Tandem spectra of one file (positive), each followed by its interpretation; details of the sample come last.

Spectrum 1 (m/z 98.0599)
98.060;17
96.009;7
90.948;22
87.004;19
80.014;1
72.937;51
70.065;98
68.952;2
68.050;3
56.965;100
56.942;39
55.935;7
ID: Composition C5H8NO+; not identified further. Much of the strong signal is not assigned to this ion. RT = 7.4 min

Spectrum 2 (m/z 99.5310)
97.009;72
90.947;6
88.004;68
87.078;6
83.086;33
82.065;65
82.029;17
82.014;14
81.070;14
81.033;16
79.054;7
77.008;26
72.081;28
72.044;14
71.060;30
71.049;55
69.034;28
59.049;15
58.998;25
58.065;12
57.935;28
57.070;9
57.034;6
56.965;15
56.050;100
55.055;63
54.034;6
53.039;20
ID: No confident match or formula. RT = 7.5 min

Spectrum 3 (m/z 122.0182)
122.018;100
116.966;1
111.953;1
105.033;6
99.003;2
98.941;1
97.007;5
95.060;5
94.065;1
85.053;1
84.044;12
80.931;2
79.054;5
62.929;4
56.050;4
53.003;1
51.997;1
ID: No confident match or formula. RT = 7.4 min

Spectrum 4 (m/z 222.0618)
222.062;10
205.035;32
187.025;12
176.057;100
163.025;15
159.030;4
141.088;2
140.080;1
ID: Losses from the precursor: NH3 to 205.035, H2O + NH3 to 187.025, CH2O2 to 176.057. Candidate ion formulas, none certain: C8H16NO2S2+ (score 0.14, explains 83%). RT = 7.5 min

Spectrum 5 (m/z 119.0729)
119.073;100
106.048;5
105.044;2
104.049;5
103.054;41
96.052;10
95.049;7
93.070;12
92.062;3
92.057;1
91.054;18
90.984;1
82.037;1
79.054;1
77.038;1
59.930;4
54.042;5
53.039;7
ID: By mass alone: 104.049 C7H6N+, 103.054 C8H7+, 91.054 C7H7+, 53.039 C4H5+. Commonly read as 91.054 (benzyl or tropylium), though other structures fit. RT = 7.5 min

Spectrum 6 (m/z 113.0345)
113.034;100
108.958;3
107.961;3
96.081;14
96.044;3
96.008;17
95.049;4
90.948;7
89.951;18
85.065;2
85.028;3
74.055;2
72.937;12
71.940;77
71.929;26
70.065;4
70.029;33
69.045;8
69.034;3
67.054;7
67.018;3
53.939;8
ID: C4H5N2O2+; most likely C4H4N2O2 as [M+H]+. No structure assigned. RT = 7.4 min

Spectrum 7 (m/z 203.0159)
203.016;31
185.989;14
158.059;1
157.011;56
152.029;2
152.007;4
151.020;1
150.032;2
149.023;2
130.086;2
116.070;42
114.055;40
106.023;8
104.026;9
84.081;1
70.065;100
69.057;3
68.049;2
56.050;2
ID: C5H11Cl2N2O2+; most likely C5H10Cl2N2O2 as [M+H]+. No structure assigned. What was isolated is the M+2 isotope of that ion. RT = 7.5 min

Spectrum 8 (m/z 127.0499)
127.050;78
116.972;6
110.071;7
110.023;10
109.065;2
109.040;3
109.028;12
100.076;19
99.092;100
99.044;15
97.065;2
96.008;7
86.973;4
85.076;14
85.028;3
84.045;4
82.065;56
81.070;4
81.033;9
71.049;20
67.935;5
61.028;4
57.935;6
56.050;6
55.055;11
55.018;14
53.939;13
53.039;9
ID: C5H7N2O2+; most likely C5H6N2O2 as [M+H]+. No structure assigned. RT = 7.4 min

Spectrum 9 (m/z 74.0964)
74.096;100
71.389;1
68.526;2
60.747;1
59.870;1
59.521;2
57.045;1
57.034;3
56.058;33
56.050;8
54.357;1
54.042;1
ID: Tentative composition C4H12N+. RT = 7.4 min

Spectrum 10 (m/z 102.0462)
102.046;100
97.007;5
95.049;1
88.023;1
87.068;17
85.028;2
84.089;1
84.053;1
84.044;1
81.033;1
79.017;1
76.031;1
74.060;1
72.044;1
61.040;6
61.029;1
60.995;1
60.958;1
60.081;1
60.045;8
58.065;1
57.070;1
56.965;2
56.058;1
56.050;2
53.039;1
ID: By mass alone: 53.039 C4H5+. RT = 7.5 min

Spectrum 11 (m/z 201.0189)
201.019;28 (C5H11Cl2N2O2+ precursor)
183.992;12 (C5H8Cl2NO2+ (loss of NH3))
183.002;8
159.002;19
155.014;57 (C4H9Cl2N2+ (loss of CH2O2))
150.032;5 (C5H9ClNO2+ (loss of H2ClN))
149.024;5
148.016;1
131.007;3
116.071;47 (C5H10NO2+ (loss of HCl2N))
114.055;42
104.026;19 (C4H7ClN+ (loss of CH4ClNO2))
70.065;100 (C4H8N+)
69.057;3
68.050;4
56.050;2
ID: C5H11Cl2N2O2+; most likely C5H10Cl2N2O2 as [M+H]+. No structure assigned. RT = 7.5 min.
Chance of each structure for C5H10Cl2N2O2 [M+H]+: 2-amino-5-(dichloroamino)pentanoic acid, NC(CCCN(Cl)Cl)C(=O)O, p=49%; O=C(O)C(CCCNCl)NCl (in silico), p=6%; something else, p=45%

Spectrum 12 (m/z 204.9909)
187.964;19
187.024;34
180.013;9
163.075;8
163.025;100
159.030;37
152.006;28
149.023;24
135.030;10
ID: Losses from the precursor: NH3 to 187.964. RT = 7.4 min

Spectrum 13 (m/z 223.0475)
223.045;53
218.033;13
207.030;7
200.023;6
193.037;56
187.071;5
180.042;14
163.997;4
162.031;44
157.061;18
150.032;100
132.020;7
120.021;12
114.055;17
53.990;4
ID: Losses from the precursor: CH2O to 193.037, HNCO to 180.042. By mass alone: 157.061 C6H9N2O3+, 114.055 C5H8NO2+. Candidate ion formulas, none certain: C6H12N2O5P+ (score 0.20, explains 78%). RT = 7.4 min

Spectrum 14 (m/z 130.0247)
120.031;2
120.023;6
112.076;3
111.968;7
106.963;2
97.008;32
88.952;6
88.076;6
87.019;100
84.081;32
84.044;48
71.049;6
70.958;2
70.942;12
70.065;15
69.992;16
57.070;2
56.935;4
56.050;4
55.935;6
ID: C3H4N3O3+; most likely C3H3N3O3 as [M+H]+. No structure assigned. RT = 7.4 min

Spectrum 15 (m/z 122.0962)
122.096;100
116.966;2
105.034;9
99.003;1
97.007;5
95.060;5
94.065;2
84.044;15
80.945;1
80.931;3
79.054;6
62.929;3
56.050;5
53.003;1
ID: Tentative composition C8H12N+. RT = 7.4 min

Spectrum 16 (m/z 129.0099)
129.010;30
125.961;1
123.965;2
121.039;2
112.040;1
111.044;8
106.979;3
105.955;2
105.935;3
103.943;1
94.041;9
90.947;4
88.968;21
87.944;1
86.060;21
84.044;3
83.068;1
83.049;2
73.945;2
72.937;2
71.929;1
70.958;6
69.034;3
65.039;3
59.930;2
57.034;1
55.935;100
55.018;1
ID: Composition C6H6ClO+; not identified further. This scan alone may not settle the call. Much of the strong signal is not assigned to this ion. RT = 7.4 min

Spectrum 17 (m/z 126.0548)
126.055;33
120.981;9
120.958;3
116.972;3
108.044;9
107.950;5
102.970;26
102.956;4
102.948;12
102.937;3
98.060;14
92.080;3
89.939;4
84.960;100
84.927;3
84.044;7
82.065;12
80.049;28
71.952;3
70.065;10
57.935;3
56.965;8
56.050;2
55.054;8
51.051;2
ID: Composition C6H8NO2+; not identified further. Much of the strong signal is not assigned to this ion. RT = 7.4 min

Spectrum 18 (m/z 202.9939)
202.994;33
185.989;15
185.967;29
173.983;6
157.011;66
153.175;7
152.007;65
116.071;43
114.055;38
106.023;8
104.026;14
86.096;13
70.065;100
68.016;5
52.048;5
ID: Losses from the precursor: NH3 to 185.967. RT = 7.4 min

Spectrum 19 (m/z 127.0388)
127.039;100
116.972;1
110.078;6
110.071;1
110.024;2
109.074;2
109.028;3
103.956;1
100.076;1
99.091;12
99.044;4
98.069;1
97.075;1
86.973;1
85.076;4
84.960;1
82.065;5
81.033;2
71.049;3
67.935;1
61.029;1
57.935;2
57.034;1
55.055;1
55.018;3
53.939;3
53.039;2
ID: Composition C6H7O3+; not identified further. RT = 7.5 min

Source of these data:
Species: Homo sapiens
Material: serum (reference material SRM 971)
Method: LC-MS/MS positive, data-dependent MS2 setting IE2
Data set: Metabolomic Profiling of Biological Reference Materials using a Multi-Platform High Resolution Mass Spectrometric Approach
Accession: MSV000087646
